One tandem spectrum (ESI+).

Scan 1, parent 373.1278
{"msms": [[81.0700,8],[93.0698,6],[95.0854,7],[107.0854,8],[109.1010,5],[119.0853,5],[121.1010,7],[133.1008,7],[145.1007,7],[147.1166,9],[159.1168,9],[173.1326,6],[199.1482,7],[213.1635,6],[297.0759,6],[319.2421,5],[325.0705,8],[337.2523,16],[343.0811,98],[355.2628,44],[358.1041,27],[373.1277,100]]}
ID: Fragment formulas: 343.0811 C18H15O7+, 159.1168 C12H15+, 147.1166 C11H15+, 107.0854 C8H11+. Likely Tangeritin, COc1ccc(-c2cc(=O)c3c(OC)c(OC)c(OC)c(OC)c3o2)cc1 or a close isomer (C20H20O7, [M+H]+). RT 5.4 min.
Possible structures for C20H20O7 [M+H]+ (probability): 0.48 Tangeritin, COc1ccc(-c2cc(=O)c3c(OC)c(OC)c(OC)c(OC)c3o2)cc1; 0.08 5,6,7,8-tetramethoxy-2-(2-methoxyphenyl)chromen-4-one, COc1ccccc1-c1cc(=O)c2c(OC)c(OC)c(OC)c(OC)c2o1; 0.07 3,5,6,7,8-Pentamethoxyflavone, COc1c(OC)c(OC)c2c(=O)c(OC)c(-c3ccccc3)oc2c1OC; 0.03 5,6,7,8-tetramethoxy-3-(4-methoxyphenyl)chromen-4-one, COc1ccc(-c2coc3c(OC)c(OC)c(OC)c(OC)c3c2=O)cc1; 0.34 none of these

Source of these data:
Source given for the study: environmental samples
MS platform: Q Exactive
Study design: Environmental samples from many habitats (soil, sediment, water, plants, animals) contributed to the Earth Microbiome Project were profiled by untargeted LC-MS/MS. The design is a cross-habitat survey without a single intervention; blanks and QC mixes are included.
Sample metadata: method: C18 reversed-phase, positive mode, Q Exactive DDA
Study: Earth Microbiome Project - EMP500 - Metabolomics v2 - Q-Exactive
